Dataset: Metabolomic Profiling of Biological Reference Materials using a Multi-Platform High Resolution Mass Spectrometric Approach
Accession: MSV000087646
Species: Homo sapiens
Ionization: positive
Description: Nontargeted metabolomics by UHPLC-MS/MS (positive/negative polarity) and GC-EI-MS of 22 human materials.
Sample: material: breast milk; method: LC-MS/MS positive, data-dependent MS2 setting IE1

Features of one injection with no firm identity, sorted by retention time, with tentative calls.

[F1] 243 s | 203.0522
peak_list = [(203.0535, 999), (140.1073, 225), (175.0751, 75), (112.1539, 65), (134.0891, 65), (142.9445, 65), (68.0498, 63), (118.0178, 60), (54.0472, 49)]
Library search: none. No formula scored well.

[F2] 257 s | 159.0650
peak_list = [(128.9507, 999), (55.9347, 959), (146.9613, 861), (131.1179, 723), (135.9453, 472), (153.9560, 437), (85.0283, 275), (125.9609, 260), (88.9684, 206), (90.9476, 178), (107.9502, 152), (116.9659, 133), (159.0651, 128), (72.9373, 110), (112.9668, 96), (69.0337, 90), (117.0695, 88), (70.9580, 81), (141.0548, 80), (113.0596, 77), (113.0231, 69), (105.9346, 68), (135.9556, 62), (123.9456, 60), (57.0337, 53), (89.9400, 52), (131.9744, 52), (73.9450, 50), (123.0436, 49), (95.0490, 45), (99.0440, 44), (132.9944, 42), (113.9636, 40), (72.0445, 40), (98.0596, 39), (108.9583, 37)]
Best ion formula, uncertain: C7H11O4+. This scan alone may not settle the call. Some main peaks are unassigned, so the spectrum may be mixed.

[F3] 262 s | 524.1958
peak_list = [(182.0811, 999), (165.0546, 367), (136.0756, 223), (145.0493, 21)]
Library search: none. Tentative formulas, best first: C21H34NO14+ (82% of fragment height). The first would be C21H30O14 as [M+NH4]+. If C21H34NO14+: assigned ions: 182.0811 C9H12NO3+, 165.0546 C9H9O3+.

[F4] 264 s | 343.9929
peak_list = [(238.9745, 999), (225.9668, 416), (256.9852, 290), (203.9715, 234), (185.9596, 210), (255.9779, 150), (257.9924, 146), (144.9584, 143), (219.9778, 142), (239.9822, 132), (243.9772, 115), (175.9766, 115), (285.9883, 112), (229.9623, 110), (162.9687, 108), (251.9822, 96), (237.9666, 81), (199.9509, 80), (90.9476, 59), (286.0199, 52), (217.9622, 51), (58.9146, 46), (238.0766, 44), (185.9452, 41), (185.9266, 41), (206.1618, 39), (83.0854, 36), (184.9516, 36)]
Reads as inorganic or metal-containing ion.

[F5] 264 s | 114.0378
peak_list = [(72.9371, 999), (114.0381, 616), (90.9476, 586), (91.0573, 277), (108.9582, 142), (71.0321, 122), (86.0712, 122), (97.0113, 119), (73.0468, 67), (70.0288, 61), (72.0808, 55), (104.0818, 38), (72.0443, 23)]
Best ion formula, uncertain: C4H5N2O2+. The selected precursor is its M+1 isotope peak.

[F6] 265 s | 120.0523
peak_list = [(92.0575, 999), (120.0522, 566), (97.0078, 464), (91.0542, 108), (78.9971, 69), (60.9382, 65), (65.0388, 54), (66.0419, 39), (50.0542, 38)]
Best ion formula, uncertain: C8H7O+. The selected precursor is its M+1 isotope peak.

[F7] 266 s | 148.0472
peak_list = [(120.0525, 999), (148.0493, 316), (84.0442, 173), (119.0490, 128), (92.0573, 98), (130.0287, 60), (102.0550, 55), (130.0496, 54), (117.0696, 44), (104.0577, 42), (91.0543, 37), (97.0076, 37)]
Ion formula C9H7O2+; adduct and structure open. The selected precursor is its M+1 isotope peak.

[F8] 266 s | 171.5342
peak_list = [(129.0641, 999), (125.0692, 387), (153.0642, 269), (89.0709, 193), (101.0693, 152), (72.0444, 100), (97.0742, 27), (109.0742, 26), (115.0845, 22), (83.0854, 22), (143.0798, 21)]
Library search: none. No formula scored well.

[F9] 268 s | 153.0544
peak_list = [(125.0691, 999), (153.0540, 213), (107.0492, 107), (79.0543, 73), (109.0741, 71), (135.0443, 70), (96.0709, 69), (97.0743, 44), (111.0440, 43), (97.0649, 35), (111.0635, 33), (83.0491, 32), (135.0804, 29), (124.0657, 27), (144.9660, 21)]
Ion C8H9O3+, likely [M+H]+ of C8H8O3; structure open.

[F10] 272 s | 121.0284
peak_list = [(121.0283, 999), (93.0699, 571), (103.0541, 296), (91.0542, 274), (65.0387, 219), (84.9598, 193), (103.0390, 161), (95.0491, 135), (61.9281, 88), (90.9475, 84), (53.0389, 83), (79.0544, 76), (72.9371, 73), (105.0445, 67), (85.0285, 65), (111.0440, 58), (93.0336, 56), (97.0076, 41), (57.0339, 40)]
Ion formula C7H5O2+; adduct and structure open.

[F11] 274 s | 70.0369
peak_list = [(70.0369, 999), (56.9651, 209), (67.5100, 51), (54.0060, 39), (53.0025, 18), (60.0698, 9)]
Best ion formula, uncertain: C4H5O+. The selected precursor is its M+1 isotope peak.

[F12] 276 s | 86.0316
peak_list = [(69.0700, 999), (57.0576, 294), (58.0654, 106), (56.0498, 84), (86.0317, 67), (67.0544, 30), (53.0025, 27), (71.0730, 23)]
Ion formula C4H5O2+; adduct and structure open. The selected precursor is its M+1 isotope peak.

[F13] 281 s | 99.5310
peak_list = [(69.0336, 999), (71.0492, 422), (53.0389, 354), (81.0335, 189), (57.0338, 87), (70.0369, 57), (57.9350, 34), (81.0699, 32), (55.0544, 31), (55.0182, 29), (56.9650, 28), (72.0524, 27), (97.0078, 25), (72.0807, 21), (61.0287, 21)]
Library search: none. No formula scored well.

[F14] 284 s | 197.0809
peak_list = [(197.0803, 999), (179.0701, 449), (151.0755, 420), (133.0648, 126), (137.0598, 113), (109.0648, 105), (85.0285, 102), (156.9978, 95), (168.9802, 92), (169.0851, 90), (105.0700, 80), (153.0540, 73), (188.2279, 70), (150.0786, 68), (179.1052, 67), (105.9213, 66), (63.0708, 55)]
Ion C10H13O4+, likely [M+H]+ of C10H12O4; structure open.
Fragment ions: 197.0803: C10H13O4+ (precursor); 179.0701: C10H11O3+ (H2O lost); 169.0851: C9H13O3+ (CO lost); 153.0540: C8H9O3+ (C2H4O lost); 151.0755: C9H11O2+ (CH2O2 lost); 137.0598: C8H9O2+ (C2H4O2 lost); 133.0648: C9H9O+ (CH2O2 + H2O lost); 109.0648: C7H9O+ (C3H4O3 lost); 105.0700: C8H9+ (C2H4O4 lost); 85.0285: C4H5O2+ (C6H8O2 lost)

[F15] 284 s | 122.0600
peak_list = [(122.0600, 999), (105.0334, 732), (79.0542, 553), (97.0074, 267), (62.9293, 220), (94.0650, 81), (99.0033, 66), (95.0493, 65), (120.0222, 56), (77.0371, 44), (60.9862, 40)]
[M+H]+ of C7H7NO; a weak lead is Benzamide, NC(=O)c1ccccc1 or something close to it. Class: Benzene and substituted derivatives.
Candidates for C7H7NO [M+H]+, with the chance of each: Benzamide, NC(=O)c1ccccc1, p=0.34; 4-azatricyclo[3.3.0.02,8]oct-6-en-3-one, O=C1NC2C=CC3C1C23, p=0.17; 2-azabicyclo[2.2.2]octa-5,7-dien-3-one, O=C1NC2C=CC1C=C2, p=0.07; 5-isocyanatocyclohexa-1,3-diene, O=C=NC1C=CC=CC1, p=0.03; something else, p=0.39
Fragment ions: 122.0600: C7H8NO+ (precursor); 105.0334: C7H5O+ (NH3 lost); 95.0493: C6H7O+ (HCN lost); 94.0650: C6H8N+ (CO lost); 79.0542: C6H7+ (HNCO lost)

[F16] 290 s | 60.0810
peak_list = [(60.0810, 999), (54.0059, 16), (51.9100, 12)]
Best ion formula, uncertain: C3H10N+. May be an in-source fragment.
